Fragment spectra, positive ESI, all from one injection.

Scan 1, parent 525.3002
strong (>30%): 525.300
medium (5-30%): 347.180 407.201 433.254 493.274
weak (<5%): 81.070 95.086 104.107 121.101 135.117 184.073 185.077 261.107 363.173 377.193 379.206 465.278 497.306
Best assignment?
Precursor loses CH4O to 493.274, C2H4O2 to 465.278. Formula candidates: C27H45N2O6S+ (score 0.20, explains 100%). Retention 477 s.

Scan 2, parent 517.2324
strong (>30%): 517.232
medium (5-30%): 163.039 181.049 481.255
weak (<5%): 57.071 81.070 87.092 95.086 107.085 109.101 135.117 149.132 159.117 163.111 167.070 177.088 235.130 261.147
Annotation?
Best ion formula, uncertain: C27H39ClNaO6+. Another ion of the same compound would help confirm this. Confidence 0.71. Retention 479 s.
Assigned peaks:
  81.070 C6H9+
  95.086 C7H11+
  109.101 C8H13+
  163.039 C9H7O3+
  167.070 C9H11O3+
  177.088 C9H14NaO2+
  181.049 C9H9O4+
  235.130 C12H20NaO3+
  261.147 C16H21O3+
  481.255 C27H38NaO6+ (HCl lost)
  517.232 C27H39ClNaO6+ (precursor)

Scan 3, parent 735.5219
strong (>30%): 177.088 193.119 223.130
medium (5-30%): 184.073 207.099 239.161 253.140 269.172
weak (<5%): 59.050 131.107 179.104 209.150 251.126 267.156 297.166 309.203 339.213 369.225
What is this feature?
Formula candidates: C37H76NaO12+ (score 0.23, explains 100%). Retention 482 s.

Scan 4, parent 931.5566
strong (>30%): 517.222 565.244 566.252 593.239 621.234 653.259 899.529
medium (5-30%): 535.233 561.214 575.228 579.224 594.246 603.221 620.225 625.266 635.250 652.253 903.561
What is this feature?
Best ion formula, uncertain: C56H75N4O8+. Confidence 0.54. Retention 482 s.
Assigned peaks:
  561.214 C33H29N4O5+
  565.244 C33H33N4O5+
  566.252 C35H36NO6+
  575.228 C34H31N4O5+
  579.224 C33H31N4O6+
  593.239 C34H33N4O6+
  594.246 C36H36NO7+
  603.221 C35H31N4O6+
  620.225 C37H34NO8+
  621.234 C35H33N4O7+
  625.266 C35H37N4O7+
  635.250 C36H35N4O7+
  653.259 C36H37N4O8+
  899.529 C55H71N4O7+ (CH4O lost)
  903.561 C55H75N4O7+ (CO lost)
Ranked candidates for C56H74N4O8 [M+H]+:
  C=CC1=C(C)C2=NC1=CC1=NC(=C(CC)C1=CO)C=C1N=C3C(=C1C)C(=O)OC(OC)(C(=O)OC)C3=C1NC(=C2)C(C)C1CCC(=O)OCC=C(C)CCCC(C)CCCC(C)CCCC(C)C: 16%
  C=CC1=C(C)C2=NC1=CC1=NC(=C(CC)C1=CO)C=C1N=C(C(C(=O)OC)=C1C)C(C(=O)C(=O)OC)=C1NC(=C2)C(C)C1CCC(=O)OCC=C(C)CCCC(C)CCCC(C)CCCC(C)C: 13%
  other: 71%

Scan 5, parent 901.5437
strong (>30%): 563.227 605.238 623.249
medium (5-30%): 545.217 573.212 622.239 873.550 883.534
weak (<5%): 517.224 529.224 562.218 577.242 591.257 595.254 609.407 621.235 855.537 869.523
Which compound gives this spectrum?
Best ion formula, uncertain: C55H73N4O7+. Confidence 0.64. Retention 482 s.
Assigned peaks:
  545.217 C33H29N4O4+
  563.227 C33H31N4O5+
  573.212 C34H29N4O5+
  591.257 C35H35N4O5+
  595.254 C34H35N4O6+
  605.238 C35H33N4O6+
  622.239 C35H34N4O7+•
  623.249 C35H35N4O7+
  873.550 C54H73N4O6+ (CO lost)
  883.534 C55H71N4O6+ (H2O lost)
Ranked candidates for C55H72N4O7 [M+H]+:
  C=Cc1c(C)c2cc3nc(c4c5[nH]c(cc6nc(cc1[nH]2)C(C=O)=C6CC)c(C)c5C(=O)C4(O)C(=O)OC)C(CCC(=O)OCC=C(C)CCCC(C)CCCC(C)CCCC(C)C)C3C: 43%
  other: 57%

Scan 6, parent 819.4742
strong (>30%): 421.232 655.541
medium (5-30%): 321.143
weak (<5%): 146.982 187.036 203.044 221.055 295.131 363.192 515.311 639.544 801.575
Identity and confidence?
Best ion formula, uncertain: C36H78NaO14P2+. Confidence 0.82. Retention 494 s.
Assigned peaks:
  321.143 C12H27NaO6P+
  421.232 C18H39NaO7P+

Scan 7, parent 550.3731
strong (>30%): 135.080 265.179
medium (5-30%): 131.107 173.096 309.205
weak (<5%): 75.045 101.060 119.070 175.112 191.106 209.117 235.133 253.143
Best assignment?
Tentatively CCCCOCCOCC(O)COc1ccc(C(C)(C)c2ccc(OCC(O)COCCCC)cc2)cc1 (C31H48O7, [M+NH4]+). Confidence 0.65. Retention 502 s.
Assigned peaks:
  131.107 C7H15O2+
  135.080 C9H11O+
  173.096 C12H13O+
  265.179 C16H25O3+
  309.205 C18H29O4+
Ranked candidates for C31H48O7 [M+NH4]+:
  CCCCOCCOCC(O)COc1ccc(C(C)(C)c2ccc(OCC(O)COCCCC)cc2)cc1: 65%
  CC(C)COCCOCC(O)COc1ccc(C(C)(C)c2ccc(OCC(O)COCC(C)C)cc2)cc1 (in silico): 3%
  other: 32%

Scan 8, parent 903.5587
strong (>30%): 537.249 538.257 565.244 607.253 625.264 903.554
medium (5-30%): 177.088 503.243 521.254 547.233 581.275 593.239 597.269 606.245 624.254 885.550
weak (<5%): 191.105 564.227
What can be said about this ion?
Tentatively C=Cc1c(C)c2cc3nc(c4c5nc(cc6[nH]c(cc1[nH]2)c(C)c6CC)C(C)=C5C(=O)OC4(O)C(=O)OC)C(CCC(=O)OCC=C(C)CCCC(C)CCCC(C)CCCC(C)C)C3C or a related isomer (C55H74N4O7, [M+H]+). Confidence 0.61. Retention 504 s.
Assigned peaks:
  537.249 C32H33N4O4+
  547.233 C33H31N4O4+
  565.244 C33H33N4O5+
  581.275 C34H37N4O5+
  593.239 C34H33N4O6+
  597.269 C34H37N4O6+
  606.245 C37H36NO7+
  607.253 C35H35N4O6+
  624.254 C35H36N4O7+•
  625.264 C35H37N4O7+
  885.550 C55H73N4O6+ (H2O lost)
  903.554 C55H75N4O7+ (precursor)
Ranked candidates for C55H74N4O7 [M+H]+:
  C=Cc1c(C)c2cc3nc(c4c5nc(cc6[nH]c(cc1[nH]2)c(C)c6CC)C(C)=C5C(=O)OC4(O)C(=O)OC)C(CCC(=O)OCC=C(C)CCCC(C)CCCC(C)CCCC(C)C)C3C: 61%
  other: 39%

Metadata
Organism: Thymus praecox
MS platform: Orbitrap Fusion
Study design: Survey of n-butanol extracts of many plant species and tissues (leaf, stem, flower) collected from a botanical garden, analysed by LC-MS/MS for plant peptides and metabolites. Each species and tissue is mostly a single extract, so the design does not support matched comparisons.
Setting: botanical garden, adult live plants
Material: stem
Data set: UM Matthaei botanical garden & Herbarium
